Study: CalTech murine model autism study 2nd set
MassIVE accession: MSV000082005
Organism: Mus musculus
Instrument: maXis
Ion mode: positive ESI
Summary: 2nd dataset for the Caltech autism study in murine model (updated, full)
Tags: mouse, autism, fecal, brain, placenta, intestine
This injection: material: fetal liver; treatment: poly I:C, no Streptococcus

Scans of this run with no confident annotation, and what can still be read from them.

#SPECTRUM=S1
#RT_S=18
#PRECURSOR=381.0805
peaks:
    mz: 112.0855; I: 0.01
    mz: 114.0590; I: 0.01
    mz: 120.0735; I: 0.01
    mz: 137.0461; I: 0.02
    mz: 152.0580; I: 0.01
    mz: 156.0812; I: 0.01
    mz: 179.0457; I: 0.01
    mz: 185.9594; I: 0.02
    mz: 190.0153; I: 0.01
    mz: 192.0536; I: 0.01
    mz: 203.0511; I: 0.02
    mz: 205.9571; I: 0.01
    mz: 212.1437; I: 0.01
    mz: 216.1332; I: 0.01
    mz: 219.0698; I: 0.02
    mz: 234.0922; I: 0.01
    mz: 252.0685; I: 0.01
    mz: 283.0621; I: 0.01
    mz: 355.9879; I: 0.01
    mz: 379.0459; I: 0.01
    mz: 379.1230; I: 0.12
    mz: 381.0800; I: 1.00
Fragments with one fitting formula: 156.0812 C11H10N+. No confident formula. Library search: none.

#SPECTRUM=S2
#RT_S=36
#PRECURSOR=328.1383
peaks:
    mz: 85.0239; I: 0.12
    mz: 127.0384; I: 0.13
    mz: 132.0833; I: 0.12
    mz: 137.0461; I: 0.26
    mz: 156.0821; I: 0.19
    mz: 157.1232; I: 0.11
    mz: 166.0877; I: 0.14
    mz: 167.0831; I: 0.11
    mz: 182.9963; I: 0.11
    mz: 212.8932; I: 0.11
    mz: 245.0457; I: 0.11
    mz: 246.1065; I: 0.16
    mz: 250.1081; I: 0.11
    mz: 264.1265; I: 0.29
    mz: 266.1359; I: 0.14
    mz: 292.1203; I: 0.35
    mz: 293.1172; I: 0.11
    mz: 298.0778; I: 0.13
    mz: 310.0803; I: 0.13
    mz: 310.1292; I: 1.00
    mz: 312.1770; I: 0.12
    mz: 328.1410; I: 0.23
Ion formula C15H22NO7+; adduct and structure open. A better scan would help confirm this.

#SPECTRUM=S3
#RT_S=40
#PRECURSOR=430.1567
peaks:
    mz: 80.9968; I: 0.06; id: C4HO2+
    mz: 87.0449; I: 0.03
    mz: 136.0607; I: 0.51
    mz: 137.0469; I: 1.00
    mz: 138.0488; I: 0.05
    mz: 165.0252; I: 0.03
    mz: 182.0813; I: 0.05; id: C9H12NO3+
    mz: 187.0721; I: 0.03
    mz: 200.9719; I: 0.03
    mz: 203.1261; I: 0.04
    mz: 222.0428; I: 0.03
    mz: 235.0210; I: 0.03
    mz: 248.1161; I: 0.04
    mz: 268.1062; I: 0.05; id: C15H14N3O2+ loss of CH10N2O7
    mz: 269.0905; I: 0.06
    mz: 289.1497; I: 0.04
    mz: 298.0385; I: 0.04
    mz: 298.0776; I: 0.04
    mz: 327.0520; I: 0.03
    mz: 427.8529; I: 0.04
    mz: 428.0443; I: 0.06
    mz: 430.1580; I: 0.33; id: C16H24N5O9+ precursor
C16H24N5O9+; most likely C16H23N5O9 as [M+H]+. No structure assigned. Estimated probability 0.75.
Structure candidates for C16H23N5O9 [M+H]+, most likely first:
- Nc1ncnc2c1ncn2C1OC(CO)C(OC2OC(CO)C(O)C(O)C2O)C1O: 0.09
- Nc1ncnc2c1ncn2C1OC(COC2OC(CO)C(O)C(O)C2O)C(O)C1O (in silico): 0.04
- something else: 0.87

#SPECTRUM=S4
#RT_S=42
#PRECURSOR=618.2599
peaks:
    mz: 86.0946; I: 0.07
    mz: 127.0406; I: 0.06
    mz: 132.1013; I: 0.09; id: C6H14NO2+
    mz: 137.0457; I: 0.07
    mz: 144.0986; I: 0.05
    mz: 230.1396; I: 0.26; id: C11H20NO4+
    mz: 247.9359; I: 0.07
    mz: 258.1365; I: 0.15
    mz: 259.1380; I: 0.09
    mz: 276.1443; I: 1.00; id: C12H22NO6+
    mz: 276.1820; I: 0.06; id: C13H26NO5+
    mz: 277.1432; I: 0.15; id: C16H21O4+
    mz: 278.1510; I: 0.07
    mz: 290.9287; I: 0.06
    mz: 393.9825; I: 0.06
    mz: 438.1984; I: 0.24; id: C18H32NO11+ loss of C6H12O6
    mz: 457.9975; I: 0.05
    mz: 540.0113; I: 0.05
    mz: 582.2370; I: 0.10; id: C24H40NO15+ loss of 2 H2O
    mz: 600.2495; I: 0.86; id: C24H42NO16+ loss of H2O
    mz: 601.2538; I: 0.13
    mz: 618.2563; I: 0.56; id: C24H44NO17+ precursor
C24H44NO17+; most likely C24H43NO17 as [M+H]+. No structure assigned. Estimated probability 0.83.

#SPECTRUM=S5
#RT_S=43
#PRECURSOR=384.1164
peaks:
    mz: 95.0510; I: 0.05
    mz: 98.9881; I: 0.05
    mz: 99.0075; I: 0.06; id: C4H3O3+
    mz: 120.0602; I: 0.05
    mz: 131.9914; I: 0.04
    mz: 137.0483; I: 0.06
    mz: 149.0601; I: 0.06; id: C9H9O2+
    mz: 166.0869; I: 0.05; id: C9H12NO2+
    mz: 188.0611; I: 0.09
    mz: 189.0635; I: 0.05
    mz: 192.0535; I: 0.14; id: C9H8N2O3+•
    mz: 218.9609; I: 0.05
    mz: 234.0592; I: 0.12
    mz: 243.0169; I: 0.06
    mz: 250.0993; I: 0.04
    mz: 251.7355; I: 0.05
    mz: 252.0754; I: 1.00; id: C11H12N2O5+•
    mz: 252.2066; I: 0.07
    mz: 253.0722; I: 0.12
    mz: 329.3317; I: 0.05
    mz: 366.1143; I: 0.06
    mz: 384.1138; I: 0.47; id: C14H18N5O8+ precursor
[M+H]+ of C14H17N5O8, probably S-N6-succinyladenosine, O=C(O)CC(Nc1ncnc2c1ncn2C1OC(CO)C(O)C1O)C(=O)O. Estimated probability 0.79.
Structure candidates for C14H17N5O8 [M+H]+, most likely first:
- S-N6-succinyladenosine, O=C(O)CC(Nc1ncnc2c1ncn2C1OC(CO)C(O)C1O)C(=O)O: 0.79
- something else: 0.21

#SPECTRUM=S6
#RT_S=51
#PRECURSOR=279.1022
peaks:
    mz: 84.0438; I: 0.18; id: C4H6NO+ loss of C6H13NO4S
    mz: 104.0553; I: 0.19
    mz: 130.0504; I: 0.15; id: C5H8NO3+ (piece *C(=O)CCC(N)C(=O)O)
    mz: 133.0360; I: 0.32
    mz: 136.0611; I: 0.09; id: C4H10NO4+ loss of C6H9NOS
    mz: 149.0165; I: 0.14; id: C7H5N2S+ loss of C3H14O5
    mz: 150.0591; I: 0.41; id: C5H12NO2S+ (piece *NC(CCSC)C(=O)O)
    mz: 173.0257; I: 0.15; id: C7H9O3S+ loss of C3H10N2O2
    mz: 216.0701; I: 0.13; id: C9H14NO3S+ loss of CH5NO2
    mz: 232.0277; I: 0.11
    mz: 232.0760; I: 0.09
    mz: 251.0128; I: 0.09
    mz: 260.0975; I: 0.11
    mz: 268.9067; I: 0.06
    mz: 279.1010; I: 1.00; id: C10H19N2O5S+ precursor
[M+H]+ of C10H18N2O5S, probably gamma-Glutamylmethionine, CSCCC(NC(=O)CCC(N)C(=O)O)C(=O)O. Class: Carboxylic acids and derivatives. Estimated probability 0.71.
Structure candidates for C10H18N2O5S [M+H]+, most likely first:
- gamma-Glutamylmethionine, CSCCC(NC(=O)CCC(N)C(=O)O)C(=O)O: 0.71
- something else: 0.29

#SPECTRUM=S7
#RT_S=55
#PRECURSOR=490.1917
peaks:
    mz: 85.0266; I: 0.10
    mz: 97.0238; I: 0.06
    mz: 110.0724; I: 0.05
    mz: 132.0519; I: 0.05
    mz: 143.0583; I: 0.07
    mz: 145.0476; I: 0.05
    mz: 162.0725; I: 0.08
    mz: 166.0865; I: 0.12; id: C9H12NO2+
    mz: 178.0882; I: 0.20
    mz: 264.1222; I: 0.20; id: C14H18NO4+
    mz: 292.1183; I: 0.36; id: C15H18NO5+ loss of C6H14O7
    mz: 310.1325; I: 0.85
    mz: 311.1306; I: 0.05
    mz: 328.1457; I: 0.05
    mz: 338.0101; I: 0.05
    mz: 356.2253; I: 0.05
    mz: 400.4263; I: 0.05
    mz: 454.1686; I: 0.05; id: C21H28NO10+ loss of 2 H2O
    mz: 472.0672; I: 0.05
    mz: 472.1815; I: 1.00; id: C21H30NO11+ loss of H2O
    mz: 473.1738; I: 0.17
    mz: 473.2073; I: 0.10
Ion formula probably C21H32NO12+. A better scan would help confirm this. Estimated probability 0.72.

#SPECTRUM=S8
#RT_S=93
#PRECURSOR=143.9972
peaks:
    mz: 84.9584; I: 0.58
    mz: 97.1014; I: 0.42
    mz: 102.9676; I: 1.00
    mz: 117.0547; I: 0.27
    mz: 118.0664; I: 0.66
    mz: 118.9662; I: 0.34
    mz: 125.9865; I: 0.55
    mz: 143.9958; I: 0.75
Likely inorganic or metal-containing ion. A better scan would help confirm this. Estimated probability 0.51.

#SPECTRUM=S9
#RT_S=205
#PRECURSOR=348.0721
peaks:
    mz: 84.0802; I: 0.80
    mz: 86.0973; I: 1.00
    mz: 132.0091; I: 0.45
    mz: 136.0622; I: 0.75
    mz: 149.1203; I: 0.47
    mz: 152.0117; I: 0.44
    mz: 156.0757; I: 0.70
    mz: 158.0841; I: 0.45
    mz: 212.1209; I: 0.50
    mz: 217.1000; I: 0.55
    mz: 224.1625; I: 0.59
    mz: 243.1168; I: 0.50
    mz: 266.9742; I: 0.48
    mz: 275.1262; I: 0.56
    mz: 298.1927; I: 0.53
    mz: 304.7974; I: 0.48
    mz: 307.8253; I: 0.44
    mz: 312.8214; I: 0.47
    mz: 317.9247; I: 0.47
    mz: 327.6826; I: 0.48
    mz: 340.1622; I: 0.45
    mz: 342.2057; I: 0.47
Ion formula probably C10H15N5O7P+. A better scan would help confirm this.

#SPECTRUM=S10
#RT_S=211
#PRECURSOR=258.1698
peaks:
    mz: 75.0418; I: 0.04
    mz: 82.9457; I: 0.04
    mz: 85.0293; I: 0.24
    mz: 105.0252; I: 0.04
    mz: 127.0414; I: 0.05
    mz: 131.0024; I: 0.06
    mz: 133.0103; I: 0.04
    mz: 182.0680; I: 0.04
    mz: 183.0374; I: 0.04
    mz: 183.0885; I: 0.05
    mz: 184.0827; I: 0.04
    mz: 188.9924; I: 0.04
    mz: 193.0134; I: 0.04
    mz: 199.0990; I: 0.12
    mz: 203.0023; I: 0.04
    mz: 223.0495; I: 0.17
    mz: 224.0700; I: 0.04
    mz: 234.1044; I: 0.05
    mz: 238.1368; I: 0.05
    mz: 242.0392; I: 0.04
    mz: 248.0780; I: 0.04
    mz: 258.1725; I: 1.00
Fragments with one fitting formula: 85.0293 C4H5O2+. No confident formula. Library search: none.

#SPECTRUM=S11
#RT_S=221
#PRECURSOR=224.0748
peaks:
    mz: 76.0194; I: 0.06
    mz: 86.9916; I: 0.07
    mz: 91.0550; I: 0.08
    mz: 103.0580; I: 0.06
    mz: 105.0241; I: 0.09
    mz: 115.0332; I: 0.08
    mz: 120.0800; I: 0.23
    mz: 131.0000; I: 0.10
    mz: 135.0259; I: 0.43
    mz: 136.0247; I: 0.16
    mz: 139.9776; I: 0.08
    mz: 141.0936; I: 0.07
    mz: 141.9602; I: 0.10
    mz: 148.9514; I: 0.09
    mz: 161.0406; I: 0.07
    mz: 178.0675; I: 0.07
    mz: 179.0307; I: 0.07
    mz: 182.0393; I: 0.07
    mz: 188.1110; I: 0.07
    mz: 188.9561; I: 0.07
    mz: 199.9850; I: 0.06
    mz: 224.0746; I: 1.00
Ion formula C11H14NO2S+; adduct and structure open. A better scan would help confirm this.

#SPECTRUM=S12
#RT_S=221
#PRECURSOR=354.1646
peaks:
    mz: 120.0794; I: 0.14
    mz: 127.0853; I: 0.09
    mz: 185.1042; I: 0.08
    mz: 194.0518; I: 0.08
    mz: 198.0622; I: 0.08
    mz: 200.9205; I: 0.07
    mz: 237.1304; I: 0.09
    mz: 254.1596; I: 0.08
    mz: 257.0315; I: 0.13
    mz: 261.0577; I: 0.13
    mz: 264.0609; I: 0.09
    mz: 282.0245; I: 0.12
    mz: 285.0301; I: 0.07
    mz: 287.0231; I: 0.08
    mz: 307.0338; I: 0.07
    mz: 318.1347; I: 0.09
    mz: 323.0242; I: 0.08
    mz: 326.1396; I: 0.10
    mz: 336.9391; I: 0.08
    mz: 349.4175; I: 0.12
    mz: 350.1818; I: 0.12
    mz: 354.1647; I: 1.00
No confident formula. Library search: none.

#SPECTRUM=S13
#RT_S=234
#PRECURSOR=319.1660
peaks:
    mz: 85.0275; I: 0.13; id: C4H5O2+
    mz: 115.0546; I: 0.02; id: C9H7+
    mz: 120.0791; I: 0.04
    mz: 127.0702; I: 0.02
    mz: 130.0654; I: 0.45; id: C9H8N+ loss of C8H15NO4
    mz: 139.1115; I: 0.02; id: C9H15O+ loss of C8H8N2O3
    mz: 144.1017; I: 0.09; id: C7H14NO2+ loss of C10H9NO2
    mz: 148.0937; I: 0.02
    mz: 155.0409; I: 0.02
    mz: 157.0940; I: 0.02
    mz: 163.0816; I: 0.02
    mz: 169.1400; I: 0.03
    mz: 175.0595; I: 0.02
    mz: 176.0712; I: 0.21; id: C10H10NO2+ loss of C7H13NO2
    mz: 177.0733; I: 0.02
    mz: 189.1618; I: 0.02
    mz: 246.9831; I: 0.02
    mz: 254.0293; I: 0.02
    mz: 260.0916; I: 0.06; id: C14H14NO4+ loss of C3H9N
    mz: 275.1414; I: 0.02
    mz: 276.0056; I: 0.02
    mz: 319.1652; I: 1.00; id: C17H23N2O4+ precursor
C17H23N2O4+; most likely C17H22N2O4 as [M+H]+. No structure assigned. Estimated probability 0.80.
Structure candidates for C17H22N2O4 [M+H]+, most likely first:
- C[N+](C)(C)CC(CC(=O)[O-])OC(=O)Cc1c[nH]c2ccccc12: 0.39
- C[N+](C)(C)CC(CC(=O)[O-])OC(=O)Cc1cc2ccccc2[nH]1 (in silico): 0.03
- something else: 0.58

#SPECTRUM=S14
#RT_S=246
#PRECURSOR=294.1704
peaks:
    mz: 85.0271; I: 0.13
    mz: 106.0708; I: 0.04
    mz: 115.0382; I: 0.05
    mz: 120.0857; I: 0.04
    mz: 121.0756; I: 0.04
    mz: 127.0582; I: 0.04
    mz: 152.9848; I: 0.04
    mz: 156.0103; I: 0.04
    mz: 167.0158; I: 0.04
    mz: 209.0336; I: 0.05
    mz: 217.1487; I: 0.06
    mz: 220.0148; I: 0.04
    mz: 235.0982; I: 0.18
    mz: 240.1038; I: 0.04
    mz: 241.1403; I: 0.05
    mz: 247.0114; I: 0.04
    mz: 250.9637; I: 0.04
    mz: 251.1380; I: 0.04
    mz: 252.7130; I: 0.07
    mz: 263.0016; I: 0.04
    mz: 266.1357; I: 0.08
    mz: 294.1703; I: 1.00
Ion formula probably C16H24NO4+.

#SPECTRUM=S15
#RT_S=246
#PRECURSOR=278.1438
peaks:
    mz: 79.0512; I: 0.14
    mz: 86.0966; I: 0.26; id: C5H12N+ loss of C7H12O4S
    mz: 97.0651; I: 0.13; id: C6H9O+ loss of C6H15NO3S
    mz: 102.0404; I: 0.16
    mz: 102.0629; I: 0.13
    mz: 113.0978; I: 0.13
    mz: 122.0281; I: 0.38; id: C3H8NO2S+ loss of C9H16O2
    mz: 122.0936; I: 0.12
    mz: 132.0122; I: 1.00; id: C4H6NO2S+ loss of C8H18O2
    mz: 139.1097; I: 0.13
    mz: 140.1195; I: 0.12
    mz: 140.9861; I: 0.14
    mz: 148.0418; I: 0.17; id: C5H10NO2S+ loss of C7H14O2
    mz: 157.0034; I: 0.14
    mz: 157.1228; I: 0.76; id: C9H17O2+ loss of C3H7NO2S
    mz: 169.9384; I: 0.16
    mz: 171.0354; I: 0.17
    mz: 171.0853; I: 0.14
    mz: 212.9888; I: 0.12
    mz: 244.1040; I: 0.14
    mz: 246.0505; I: 0.12
    mz: 259.1247; I: 0.15
Ion formula probably C12H24NO4S+. A better scan would help confirm this. Estimated probability 0.57.

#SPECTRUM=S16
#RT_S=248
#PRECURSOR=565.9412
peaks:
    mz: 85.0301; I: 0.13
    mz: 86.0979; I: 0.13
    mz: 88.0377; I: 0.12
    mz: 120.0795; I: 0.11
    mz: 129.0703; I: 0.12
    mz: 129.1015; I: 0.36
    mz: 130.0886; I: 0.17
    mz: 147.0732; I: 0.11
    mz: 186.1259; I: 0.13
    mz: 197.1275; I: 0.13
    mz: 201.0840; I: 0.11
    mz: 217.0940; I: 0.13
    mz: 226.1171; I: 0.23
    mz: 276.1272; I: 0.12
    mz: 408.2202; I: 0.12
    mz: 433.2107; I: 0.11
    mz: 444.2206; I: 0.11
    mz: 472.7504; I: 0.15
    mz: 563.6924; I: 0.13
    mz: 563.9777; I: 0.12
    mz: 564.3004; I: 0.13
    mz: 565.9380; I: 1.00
Fragments with one fitting formula: 129.0703 C10H9+. No confident formula. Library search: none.

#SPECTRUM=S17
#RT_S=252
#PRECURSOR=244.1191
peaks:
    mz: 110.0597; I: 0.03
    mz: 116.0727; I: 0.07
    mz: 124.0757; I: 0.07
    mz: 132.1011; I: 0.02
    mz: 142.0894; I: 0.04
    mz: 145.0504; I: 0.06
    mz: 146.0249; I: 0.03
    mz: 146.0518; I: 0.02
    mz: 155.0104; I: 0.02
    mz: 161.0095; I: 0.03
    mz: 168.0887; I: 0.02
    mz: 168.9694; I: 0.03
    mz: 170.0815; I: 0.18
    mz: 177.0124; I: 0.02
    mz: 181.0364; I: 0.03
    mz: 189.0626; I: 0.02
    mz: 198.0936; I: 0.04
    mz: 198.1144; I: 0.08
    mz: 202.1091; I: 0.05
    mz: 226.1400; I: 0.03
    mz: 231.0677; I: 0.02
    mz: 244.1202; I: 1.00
Precursor loses C2H2O to 202.1091, CH2O2 to 198.1144. No confident formula. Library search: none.

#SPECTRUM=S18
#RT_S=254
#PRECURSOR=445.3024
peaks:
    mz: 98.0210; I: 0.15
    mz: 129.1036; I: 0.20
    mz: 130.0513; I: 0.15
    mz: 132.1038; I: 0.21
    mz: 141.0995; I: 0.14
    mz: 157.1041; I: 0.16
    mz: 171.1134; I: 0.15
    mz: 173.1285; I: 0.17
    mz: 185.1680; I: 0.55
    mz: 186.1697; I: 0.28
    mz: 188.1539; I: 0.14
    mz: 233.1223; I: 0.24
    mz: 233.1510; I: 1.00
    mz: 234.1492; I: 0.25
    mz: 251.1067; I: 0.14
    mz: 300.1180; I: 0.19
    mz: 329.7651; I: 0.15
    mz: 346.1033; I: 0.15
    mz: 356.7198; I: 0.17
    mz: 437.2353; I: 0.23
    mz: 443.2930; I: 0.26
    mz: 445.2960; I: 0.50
Ion formula probably C21H41N4O6+. A better scan would help confirm this.

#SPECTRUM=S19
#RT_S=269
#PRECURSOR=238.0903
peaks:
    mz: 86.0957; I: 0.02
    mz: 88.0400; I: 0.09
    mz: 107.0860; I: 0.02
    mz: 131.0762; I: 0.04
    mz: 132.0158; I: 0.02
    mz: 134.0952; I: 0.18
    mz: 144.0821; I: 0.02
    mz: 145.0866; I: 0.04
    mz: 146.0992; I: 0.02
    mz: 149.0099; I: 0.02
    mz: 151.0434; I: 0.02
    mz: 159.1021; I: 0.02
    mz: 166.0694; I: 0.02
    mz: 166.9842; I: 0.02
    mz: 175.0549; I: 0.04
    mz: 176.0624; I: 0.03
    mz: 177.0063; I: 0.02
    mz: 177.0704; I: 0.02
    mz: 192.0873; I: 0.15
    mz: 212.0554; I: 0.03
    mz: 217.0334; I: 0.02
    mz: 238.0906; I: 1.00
Ion formula probably C12H16NO2S+. A better scan would help confirm this.

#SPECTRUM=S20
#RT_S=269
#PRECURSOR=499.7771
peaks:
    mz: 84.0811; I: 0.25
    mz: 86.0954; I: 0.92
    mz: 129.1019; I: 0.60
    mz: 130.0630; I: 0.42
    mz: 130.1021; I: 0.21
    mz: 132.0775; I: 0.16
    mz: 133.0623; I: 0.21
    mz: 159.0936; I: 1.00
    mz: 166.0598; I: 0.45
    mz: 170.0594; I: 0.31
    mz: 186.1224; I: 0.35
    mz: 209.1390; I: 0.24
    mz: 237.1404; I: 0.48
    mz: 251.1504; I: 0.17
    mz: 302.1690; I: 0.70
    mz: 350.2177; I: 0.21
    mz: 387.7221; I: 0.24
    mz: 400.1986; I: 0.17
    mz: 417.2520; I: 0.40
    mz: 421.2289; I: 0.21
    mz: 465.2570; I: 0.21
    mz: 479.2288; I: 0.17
Fragments with one fitting formula: 86.0954 C5H12N+, 84.0811 C5H10N+. No confident formula. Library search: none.

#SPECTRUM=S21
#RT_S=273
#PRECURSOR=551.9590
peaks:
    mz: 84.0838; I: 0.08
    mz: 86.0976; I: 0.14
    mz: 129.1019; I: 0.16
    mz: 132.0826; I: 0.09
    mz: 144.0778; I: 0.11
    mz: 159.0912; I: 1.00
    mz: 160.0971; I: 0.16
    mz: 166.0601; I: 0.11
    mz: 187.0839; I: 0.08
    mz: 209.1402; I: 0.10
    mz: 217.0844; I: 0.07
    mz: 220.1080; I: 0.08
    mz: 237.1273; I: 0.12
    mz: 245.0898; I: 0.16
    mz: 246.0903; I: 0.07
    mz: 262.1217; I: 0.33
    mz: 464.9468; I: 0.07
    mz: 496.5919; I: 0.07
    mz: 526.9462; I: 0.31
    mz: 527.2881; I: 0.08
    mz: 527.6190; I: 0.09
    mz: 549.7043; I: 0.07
Fragments with one fitting formula: 159.0912 C10H11N2+, 86.0976 C5H12N+. No confident formula. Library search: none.

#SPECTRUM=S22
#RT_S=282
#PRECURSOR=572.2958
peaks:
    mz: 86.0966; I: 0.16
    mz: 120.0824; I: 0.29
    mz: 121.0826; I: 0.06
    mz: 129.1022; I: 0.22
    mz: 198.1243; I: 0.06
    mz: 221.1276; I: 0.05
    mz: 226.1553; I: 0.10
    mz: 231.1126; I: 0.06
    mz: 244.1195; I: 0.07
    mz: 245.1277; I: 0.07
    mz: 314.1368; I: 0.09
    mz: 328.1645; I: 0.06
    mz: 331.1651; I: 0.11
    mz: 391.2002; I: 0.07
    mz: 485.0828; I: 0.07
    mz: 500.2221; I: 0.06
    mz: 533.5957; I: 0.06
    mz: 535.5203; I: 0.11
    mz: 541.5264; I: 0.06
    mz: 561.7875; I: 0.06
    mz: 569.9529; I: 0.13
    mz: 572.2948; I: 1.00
Fragments with one fitting formula: 86.0966 C5H12N+. No confident formula. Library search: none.
